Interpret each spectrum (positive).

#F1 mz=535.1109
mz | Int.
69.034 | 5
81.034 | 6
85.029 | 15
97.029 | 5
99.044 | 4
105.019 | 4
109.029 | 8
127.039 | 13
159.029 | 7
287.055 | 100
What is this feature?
[M+H]+ of C24H22O14; probably UNII-Y21Y84KXUM, O=C(O)CC(=O)OCC1OC(Oc2c(-c3ccc(O)cc3)oc3cc(O)cc(O)c3c2=O)C(O)C(O)C1O or a near isomer. Estimated probability 0.76. It comes off at 438 s.
Peak assignments: 69.034: C4H5O+ | 81.034: C5H5O+ | 85.029: C4H5O2+ | 97.029: C5H5O2+ | 105.019: C3H5O4+ | 109.029: C6H5O2+ | 127.039: C6H7O3+ | 159.029: C6H7O5+ | 287.055: C15H11O6+
Possible structures for C24H22O14 [M+H]+ (probability): 0.76 UNII-Y21Y84KXUM, O=C(O)CC(=O)OCC1OC(Oc2c(-c3ccc(O)cc3)oc3cc(O)cc(O)c3c2=O)C(O)C(O)C1O | 0.24 other

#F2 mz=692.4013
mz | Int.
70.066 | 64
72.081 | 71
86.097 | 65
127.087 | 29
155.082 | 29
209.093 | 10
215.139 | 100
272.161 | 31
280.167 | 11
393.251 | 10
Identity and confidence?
Ion C33H54N7O9+, likely [M+H]+ of C33H53N7O9; structure open. Class: Polypeptides. Estimated probability 0.74. It comes off at 417 s.
Peak assignments: 70.066: C4H8N+ | 72.081: C4H10N+ | 86.097: C5H12N+ | 127.087: C6H11N2O+ | 155.082: C7H11N2O2+ | 209.093: C10H13N2O3+ | 215.139: C10H19N2O3+ | 272.161: C12H22N3O4+ | 280.167: C14H22N3O3+ | 393.251: C20H33N4O4+
Possible structures (probability): 0.11 CC(C)CC(NC(=O)C(NC(=O)C1CCCN1C(=O)C1CCC(=O)N1)C(C)C)C(=O)NCC(=O)N1CCCC1C(=O)NC(C(=O)O)C(C)C as [M+H]+ (in silico) | 0.03 CC(C)CC(NC(=O)C(NC(=O)C1CCCN1C(=O)C(N)CCC(=O)O)C(C)C)C(=O)NCC(=O)N1CCCC1C(=O)NC(C(=O)O)C(C)C as [M+H-H2O]+ | 0.03 CCC(C)C(NC(=O)C(NC(=O)C1CCCN1C(=O)C1CCC(=O)N1)C(C)C)C(=O)NCC(=O)N1CCCC1C(=O)NC(C(=O)O)C(C)C as [M+H]+ (in silico) | 0.83 other

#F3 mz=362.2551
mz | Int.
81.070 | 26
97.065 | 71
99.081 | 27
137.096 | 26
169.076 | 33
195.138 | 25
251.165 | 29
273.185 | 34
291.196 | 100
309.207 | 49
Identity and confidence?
Tentatively delta14-9-PhytoF, CCC(O)C=CC(O)C1CC(O)C(CCCCCCCC(=O)O)O1 or a related isomer (C18H32O6, [M+NH4]+). Estimated probability 0.52. It comes off at 437 s.
Peak assignments: 81.070: C6H9+ | 97.065: C6H9O+ | 99.081: C6H11O+ | 137.096: C9H13O+ | 195.138: C12H19O2+ | 251.165: C15H23O3+ | 273.185: C18H25O2+ | 291.196: C18H27O3+ | 309.207: C18H29O4+
Possible structures for C18H32O6 [M+NH4]+ (probability): 0.06 delta10-13-PhytoF, CCC1OC(C(O)C=CC(O)CCCCCCCC(=O)O)CC1O | 0.06 delta14-10-PhytoF, CCC(O)C=CC1OC(C(O)CCCCCCCC(=O)O)CC1O | 0.05 delta14-9-PhytoF, CCC(O)C=CC(O)C1CC(O)C(CCCCCCCC(=O)O)O1 | 0.04 FA 18:2+4O, CCC(O)C1CC(O)C(C=CC(O)CCCCCCCC(=O)O)O1 | 0.79 other

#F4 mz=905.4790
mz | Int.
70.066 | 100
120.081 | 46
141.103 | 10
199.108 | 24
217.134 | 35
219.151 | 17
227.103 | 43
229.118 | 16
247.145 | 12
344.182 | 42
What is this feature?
[M+H]+ of C46H64N8O11; probably CC(NC(=O)C(NC(=O)C(N)Cc1ccccc1)C(C)C)C(=O)N1CCCC1C(=O)NC(Cc1ccccc1)C(=O)N1CCCC1C(=O)NC(CCC(=O)O)C(=O)NC(C(=O)O)C(C)C or a near isomer. Class: Carboxylic acids and derivatives. Estimated probability 0.74. It comes off at 410 s.
Peak assignments: 70.066: C4H8N+ | 120.081: C8H10N+ | 141.103: C7H13N2O+ | 199.108: C9H15N2O3+ | 217.134: C13H17N2O+ | 227.103: C10H15N2O4+ | 229.118: C10H17N2O4+ | 247.145: C14H19N2O2+
Possible structures for C46H64N8O11 [M+H]+ (probability): 0.74 CC(NC(=O)C(NC(=O)C(N)Cc1ccccc1)C(C)C)C(=O)N1CCCC1C(=O)NC(Cc1ccccc1)C(=O)N1CCCC1C(=O)NC(CCC(=O)O)C(=O)NC(C(=O)O)C(C)C | 0.26 other

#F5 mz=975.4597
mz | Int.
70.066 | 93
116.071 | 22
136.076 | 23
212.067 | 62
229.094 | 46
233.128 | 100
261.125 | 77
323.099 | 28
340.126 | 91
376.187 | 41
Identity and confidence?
Ion C47H63N10O13+, likely [M+H]+ of C47H62N10O13; structure open. Class: Polypeptides. Estimated probability 0.86. It comes off at 436 s.
Peak assignments: 70.066: C4H8N+ | 116.071: C5H10NO2+ | 136.076: C8H10NO+ | 212.067: C8H10N3O4+ | 233.128: C13H17N2O2+ | 261.125: C14H17N2O3+ | 376.187: C19H26N3O5+

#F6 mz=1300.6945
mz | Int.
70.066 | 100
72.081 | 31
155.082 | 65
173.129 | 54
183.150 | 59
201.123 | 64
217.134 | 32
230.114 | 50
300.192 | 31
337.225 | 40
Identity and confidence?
Best ion formula, uncertain: C64H94N13O16+. Estimated probability 0.59. It comes off at 420 s.
Peak assignments: 70.066: C4H8N+ | 72.081: C4H10N+ | 155.082: C7H11N2O2+ | 173.129: C8H17N2O2+ | 183.150: C10H19N2O+ | 201.123: C9H17N2O3+ | 217.134: C13H17N2O+ | 230.114: C9H16N3O4+ | 337.225: C17H29N4O3+

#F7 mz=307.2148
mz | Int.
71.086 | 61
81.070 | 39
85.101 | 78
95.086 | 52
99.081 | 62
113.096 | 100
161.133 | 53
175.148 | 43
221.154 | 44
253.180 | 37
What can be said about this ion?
By mass alone: 161.133 C12H17+, 113.096 C7H13O+, 99.081 C6H11O+, 95.086 C7H11+, 85.101 C6H13+, 81.070 C6H9+, 71.086 C5H11+. Tentative formulas, best first: C14H32N2O3P+ (score 0.31, explains 100%). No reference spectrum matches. It comes off at 430 s.

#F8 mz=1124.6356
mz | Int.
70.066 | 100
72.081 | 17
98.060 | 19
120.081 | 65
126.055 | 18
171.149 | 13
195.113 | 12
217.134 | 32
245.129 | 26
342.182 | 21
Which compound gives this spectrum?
By mass alone: 171.149 C9H19N2O+, 126.055 C6H8NO2+, 120.081 C8H10N+, 98.060 C5H8NO+, 72.081 C4H10N+, 70.066 C4H8N+. Possible markers: 120.081 (phenylalanine immonium), 70.066 (proline immonium). Formula: undetermined. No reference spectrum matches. It comes off at 412 s.

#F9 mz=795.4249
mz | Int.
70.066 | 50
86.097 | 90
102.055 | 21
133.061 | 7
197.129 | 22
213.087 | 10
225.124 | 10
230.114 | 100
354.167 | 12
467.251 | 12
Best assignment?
Ion C36H59N8O12+, likely [M+H]+ of C36H58N8O12; structure open. Estimated probability 0.89. It comes off at 413 s.
Peak assignments: 70.066: C4H8N+ | 86.097: C5H12N+ | 102.055: C4H8NO2+ | 133.061: C4H9N2O3+ | 197.129: C10H17N2O2+ | 213.087: C9H13N2O4+ | 225.124: C11H17N2O3+ | 230.114: C9H16N3O4+

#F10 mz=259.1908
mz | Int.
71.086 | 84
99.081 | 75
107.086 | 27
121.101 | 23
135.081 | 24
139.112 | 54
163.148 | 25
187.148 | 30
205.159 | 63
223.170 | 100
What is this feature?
A weak lead: FA 14:1;O2, C14H26O4, [M+H]+. Estimated probability 0.56. It comes off at 434 s.
Peak assignments: 71.086: C5H11+ | 99.081: C6H11O+ | 107.086: C8H11+ | 121.101: C9H13+ | 135.081: C9H11O+ | 139.112: C9H15O+ | 163.148: C12H19+ | 187.148: C14H19+ | 205.159: C14H21O+ | 223.170: C14H23O2+

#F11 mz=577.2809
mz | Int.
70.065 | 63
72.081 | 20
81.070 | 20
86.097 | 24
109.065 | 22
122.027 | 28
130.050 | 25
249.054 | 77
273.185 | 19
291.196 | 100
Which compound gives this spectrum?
By mass alone: 130.050 C5H8NO3+, 109.065 C7H9O+, 86.097 C5H12N+, 81.070 C6H9+, 72.081 C4H10N+, 70.065 C4H8N+. Possible markers: 86.097 (leucine or isoleucine immonium), 70.065 (proline immonium). Formula: undetermined. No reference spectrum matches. It comes off at 408 s.

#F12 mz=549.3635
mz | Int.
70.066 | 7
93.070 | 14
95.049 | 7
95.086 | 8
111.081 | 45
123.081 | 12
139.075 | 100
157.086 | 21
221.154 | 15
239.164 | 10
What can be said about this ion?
Tentative formulas, best first: C28H53O10+ (score 0.76, explains 91%). The first would be C28H52O10 as [M+H]+. Assuming C28H53O10+: main product ions: 239.164 C14H23O3+, 221.154 C14H21O2+, 157.086 C8H13O3+, 139.075 C8H11O2+, 123.081 C8H11O+, 111.081 C7H11O+, 95.086 C7H11+, 95.049 C6H7O+, 93.070 C7H9+. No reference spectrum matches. It comes off at 415 s.

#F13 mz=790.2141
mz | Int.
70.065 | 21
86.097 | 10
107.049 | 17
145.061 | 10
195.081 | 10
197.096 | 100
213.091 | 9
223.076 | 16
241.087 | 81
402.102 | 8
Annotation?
By mass alone: 145.061 C5H9N2O3+, 107.049 C7H7O+, 86.097 C5H12N+, 70.065 C4H8N+. Possible markers: 70.065 (proline immonium). Formula: undetermined. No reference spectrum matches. It comes off at 426 s.

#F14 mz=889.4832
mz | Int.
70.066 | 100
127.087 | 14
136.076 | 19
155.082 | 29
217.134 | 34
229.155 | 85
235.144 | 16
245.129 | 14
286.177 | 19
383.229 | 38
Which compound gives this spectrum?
Tentatively CCC(C)C(NC(=O)C1CCCN1C(=O)CNC(=O)C1CCCN1C(=O)C(Cc1ccccc1)NC(=O)C1CCCN1C(=O)C(Cc1ccc(O)cc1)NC(=O)C(N)C(C)C)C(=O)O or a related isomer (C46H64N8O10, [M+H]+). Class: Carboxylic acids and derivatives. Estimated probability 0.52. It comes off at 414 s.
Peak assignments: 70.066: C4H8N+ | 127.087: C6H11N2O+ | 136.076: C8H10NO+ | 155.082: C7H11N2O2+ | 217.134: C13H17N2O+ | 229.155: C11H21N2O3+ | 235.144: C13H19N2O2+ | 245.129: C14H17N2O2+ | 286.177: C13H24N3O4+
Possible structures for C46H64N8O10 [M+H]+ (probability): 0.23 CCC(C)C(NC(=O)C1CCCN1C(=O)CNC(=O)C1CCCN1C(=O)C(Cc1ccccc1)NC(=O)C1CCCN1C(=O)C(Cc1ccc(O)cc1)NC(=O)C(N)C(C)C)C(=O)O | 0.03 CCC(C)C(NC(=O)C1CCCN1C(=O)CNC(=O)C1CCCN1C(=O)C(Cc1ccccc1)NC(=O)C1CCCN1C(=O)C(NC(=O)C(N)Cc1ccc(O)cc1)C(C)C)C(=O)O (in silico) | 0.74 other

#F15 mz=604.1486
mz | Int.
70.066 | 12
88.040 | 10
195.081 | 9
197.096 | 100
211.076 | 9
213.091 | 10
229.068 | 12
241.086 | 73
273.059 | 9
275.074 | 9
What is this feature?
Tentative formulas, best first: C28H30NO12S+ (score 0.72, explains 96%). Assuming C28H30NO12S+: assigned ions: 275.074 C15H15O3S+, 273.059 C15H13O3S+, 241.086 C15H13O3+, 229.068 C14H13OS+, 213.091 C14H13O2+, 211.076 C14H11O2+, 197.096 C14H13O+, 195.081 C14H11O+, 88.040 C3H6NO2+, 70.066 C4H8N+. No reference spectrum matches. It comes off at 419 s.

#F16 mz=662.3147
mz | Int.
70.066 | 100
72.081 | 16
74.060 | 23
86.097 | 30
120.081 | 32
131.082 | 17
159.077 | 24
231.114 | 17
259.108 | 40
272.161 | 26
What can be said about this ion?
Best ion formula, uncertain: C30H44N7O10+. Estimated probability 0.51. It comes off at 409 s.
Peak assignments: 70.066: C4H8N+ | 72.081: C4H10N+ | 74.060: C3H8NO+ | 86.097: C5H12N+ | 120.081: C8H10N+ | 131.082: C5H11N2O2+ | 159.077: C6H11N2O3+ | 231.114: C13H15N2O2+ | 259.108: C14H15N2O3+ | 272.161: C12H22N3O4+

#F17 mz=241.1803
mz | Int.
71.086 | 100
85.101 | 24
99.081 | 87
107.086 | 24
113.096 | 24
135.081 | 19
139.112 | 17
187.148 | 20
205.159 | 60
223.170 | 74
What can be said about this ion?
A weak lead: FA 14:2;O, C14H24O3, [M+H]+. Estimated probability 0.58. It comes off at 432 s.
Peak assignments: 71.086: C5H11+ | 85.101: C6H13+ | 99.081: C6H11O+ | 107.086: C8H11+ | 113.096: C7H13O+ | 139.112: C9H15O+ | 187.148: C14H19+ | 205.159: C14H21O+ | 223.170: C14H23O2+

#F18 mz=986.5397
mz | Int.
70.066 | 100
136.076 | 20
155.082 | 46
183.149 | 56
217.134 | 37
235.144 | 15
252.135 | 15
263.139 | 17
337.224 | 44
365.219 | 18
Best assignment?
Tentatively CCC(C)C(NC(=O)C1CCCN1C(=O)CNC(=O)C1CCCN1C(=O)C(Cc1ccccc1)NC(=O)C1CCCN1C(=O)C(Cc1ccc(O)cc1)NC(=O)C(N)C(C)C)C(=O)N1CCCC1C(=O)O or a related isomer (C51H71N9O11, [M+H]+). Estimated probability 0.52. It comes off at 419 s.
Peak assignments: 70.066: C4H8N+ | 136.076: C8H10NO+ | 155.082: C7H11N2O2+ | 183.149: C10H19N2O+ | 217.134: C13H17N2O+ | 235.144: C13H19N2O2+ | 252.135: C12H18N3O3+ | 263.139: C14H19N2O3+ | 337.224: C17H29N4O3+
Possible structures for C51H71N9O11 [M+H]+ (probability): 0.35 CCC(C)C(NC(=O)C1CCCN1C(=O)CNC(=O)C1CCCN1C(=O)C(Cc1ccccc1)NC(=O)C1CCCN1C(=O)C(Cc1ccc(O)cc1)NC(=O)C(N)C(C)C)C(=O)N1CCCC1C(=O)O | 0.65 other

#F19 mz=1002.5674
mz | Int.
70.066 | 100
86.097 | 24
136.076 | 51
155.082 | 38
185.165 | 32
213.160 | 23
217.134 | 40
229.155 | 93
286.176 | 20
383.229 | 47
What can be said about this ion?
Best ion formula, uncertain: C52H76N9O11+. Estimated probability 0.78. It comes off at 432 s.
Peak assignments: 70.066: C4H8N+ | 86.097: C5H12N+ | 136.076: C8H10NO+ | 155.082: C7H11N2O2+ | 185.165: C10H21N2O+ | 213.160: C11H21N2O2+ | 217.134: C13H17N2O+ | 229.155: C11H21N2O3+ | 286.176: C13H24N3O4+

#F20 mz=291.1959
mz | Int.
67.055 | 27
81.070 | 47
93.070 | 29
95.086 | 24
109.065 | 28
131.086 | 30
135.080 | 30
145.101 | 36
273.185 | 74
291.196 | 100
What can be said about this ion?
Losses from the precursor: H2O to 273.185. By mass alone: 145.101 C11H13+, 135.080 C9H11O+, 131.086 C10H11+, 109.065 C7H9O+, 95.086 C7H11+, 93.070 C7H9+, 81.070 C6H9+, 67.055 C5H7+. Formula: undetermined. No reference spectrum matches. It comes off at 428 s.

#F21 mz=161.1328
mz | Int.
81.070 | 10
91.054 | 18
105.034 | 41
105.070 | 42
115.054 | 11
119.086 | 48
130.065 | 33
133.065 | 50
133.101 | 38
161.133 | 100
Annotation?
Composition C12H17+; not identified further. Possibly formed in the source. Estimated probability 1.00. It comes off at 421 s.
Peak assignments: 81.070: C6H9+ | 91.054: C7H7+ | 105.070: C8H9+ | 119.086: C9H11+ | 133.101: C10H13+ | 161.133: C12H17+ (precursor)

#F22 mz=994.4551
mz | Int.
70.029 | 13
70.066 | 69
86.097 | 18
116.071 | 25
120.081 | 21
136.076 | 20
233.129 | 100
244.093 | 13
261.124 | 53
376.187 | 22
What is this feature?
By mass alone: 136.076 C8H10NO+, 120.081 C8H10N+, 116.071 C5H10NO2+, 86.097 C5H12N+, 70.066 C4H8N+, 70.029 C3H4NO+. Possible markers: 136.076 (tyrosine immonium), 120.081 (phenylalanine immonium), 86.097 (leucine or isoleucine immonium). Formula: undetermined. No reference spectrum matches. It comes off at 418 s.

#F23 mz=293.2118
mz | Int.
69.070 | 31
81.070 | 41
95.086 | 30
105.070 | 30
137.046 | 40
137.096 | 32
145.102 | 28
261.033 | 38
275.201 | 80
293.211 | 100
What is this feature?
Losses from the precursor: H2O to 275.201. By mass alone: 145.102 C11H13+, 137.096 C9H13O+, 105.070 C8H9+, 95.086 C7H11+, 81.070 C6H9+, 69.070 C5H9+. Formula: undetermined. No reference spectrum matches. It comes off at 427 s.

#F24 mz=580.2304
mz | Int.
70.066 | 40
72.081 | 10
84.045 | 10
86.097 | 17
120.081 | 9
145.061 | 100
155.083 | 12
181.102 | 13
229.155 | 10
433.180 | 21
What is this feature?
By mass alone: 145.061 C5H9N2O3+, 120.081 C8H10N+, 86.097 C5H12N+, 84.045 C4H6NO+, 72.081 C4H10N+, 70.066 C4H8N+. Possible markers: 86.097 (leucine or isoleucine immonium), 70.066 (proline immonium). Formula: undetermined. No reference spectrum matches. It comes off at 410 s.

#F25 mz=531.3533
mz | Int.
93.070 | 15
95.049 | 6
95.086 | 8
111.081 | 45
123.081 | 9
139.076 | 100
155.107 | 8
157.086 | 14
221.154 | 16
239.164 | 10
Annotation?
Tentative formulas, best first: C28H51O9+ (score 0.84, explains 100%). The first would be C28H50O9 as [M+H]+. Assuming C28H51O9+: fragment formulas: 239.164 C14H23O3+, 221.154 C14H21O2+, 157.086 C8H13O3+, 155.107 C9H15O2+, 139.076 C8H11O2+, 123.081 C8H11O+, 111.081 C7H11O+, 95.086 C7H11+, 95.049 C6H7O+, 93.070 C7H9+. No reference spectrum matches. It comes off at 414 s.

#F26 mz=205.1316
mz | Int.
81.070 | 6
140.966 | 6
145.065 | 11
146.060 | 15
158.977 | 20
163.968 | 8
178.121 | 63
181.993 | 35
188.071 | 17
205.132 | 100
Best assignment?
Best ion formula, uncertain: C10H18N2NaO+. It comes off at 441 s.

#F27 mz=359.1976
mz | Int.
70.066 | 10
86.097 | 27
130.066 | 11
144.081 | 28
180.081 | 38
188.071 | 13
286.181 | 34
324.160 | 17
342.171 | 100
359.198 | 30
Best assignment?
Ion C20H27N2O4+, likely [M+H]+ of C20H26N2O4; structure open. Estimated probability 0.74. It comes off at 429 s.
Peak assignments: 70.066: C4H8N+ | 86.097: C5H12N+ | 130.066: C9H8N+ | 144.081: C10H10N+ | 180.081: C13H10N+ | 188.071: C11H10NO2+ | 286.181: C18H24NO2+ | 324.160: C20H22NO3+ | 342.171: C20H24NO4+ | 359.198: C20H27N2O4+ (precursor)
Possible structures for C20H26N2O4 [M+H]+ (probability): 0.15 O=C(O)CCCCCCCC1NC(C(=O)O)Cc2c1[nH]c1ccccc21 (in silico) | 0.85 other

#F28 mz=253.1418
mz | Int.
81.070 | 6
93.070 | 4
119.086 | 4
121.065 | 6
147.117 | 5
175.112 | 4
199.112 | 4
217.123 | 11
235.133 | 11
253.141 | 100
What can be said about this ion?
Best ion formula, uncertain: C12H22NaO4+. This spectrum alone may not be enough to confirm it. Estimated probability 0.67. It comes off at 433 s.
Peak assignments: 81.070: C6H9+ | 93.070: C7H9+ | 119.086: C9H11+ | 121.065: C8H9O+ | 147.117: C11H15+ | 175.112: C12H15O+ | 253.141: C12H22NaO4+ (precursor)

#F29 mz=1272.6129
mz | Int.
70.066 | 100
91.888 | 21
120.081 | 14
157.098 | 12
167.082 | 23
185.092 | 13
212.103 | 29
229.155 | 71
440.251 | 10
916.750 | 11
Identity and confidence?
By mass alone: 167.082 C8H11N2O2+, 120.081 C8H10N+, 70.066 C4H8N+. Possible markers: 70.066 (proline immonium). Formula: undetermined. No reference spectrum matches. It comes off at 407 s.

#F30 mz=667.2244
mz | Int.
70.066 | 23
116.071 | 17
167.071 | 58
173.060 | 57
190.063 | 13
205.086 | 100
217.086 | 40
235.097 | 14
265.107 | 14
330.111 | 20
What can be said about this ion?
By mass alone: 116.071 C5H10NO2+, 70.066 C4H8N+. Possible markers: 70.066 (proline immonium). Formula: undetermined. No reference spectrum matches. It comes off at 421 s.

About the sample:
Sample origin: Bacteroides thetaiotaomicron
MS platform: Q Exactive
Study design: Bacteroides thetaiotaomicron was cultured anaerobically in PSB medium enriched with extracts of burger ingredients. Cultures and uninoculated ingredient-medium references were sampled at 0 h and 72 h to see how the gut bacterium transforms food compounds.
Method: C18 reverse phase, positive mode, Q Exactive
Treatment: Lettuce extract
Time: 0 h
Extract: C18 SPE, methanol-water (1:1)
Medium: PSB
Strain: VPI-5482
Data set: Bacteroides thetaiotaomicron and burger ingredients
